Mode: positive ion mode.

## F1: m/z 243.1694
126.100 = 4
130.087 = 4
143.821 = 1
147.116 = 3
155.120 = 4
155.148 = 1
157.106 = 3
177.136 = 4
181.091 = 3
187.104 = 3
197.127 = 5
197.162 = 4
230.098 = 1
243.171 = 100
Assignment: Neutral losses: CH2O2 to 197.162, C2H6O to 197.127. Tentative composition C12H23N2O3+. Another ion of the same compound would help confirm this. tR 3.4 min.

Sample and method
Organism or sample type: Staphylococcus epidermidis
Acquired on: maXis
Material: bacterial culture supernatant extract
Extract: methanol
Medium: Tryptic Soy Broth
Setting: healthy human skin isolate
Dataset: Staphylococcus healthy skin isolates
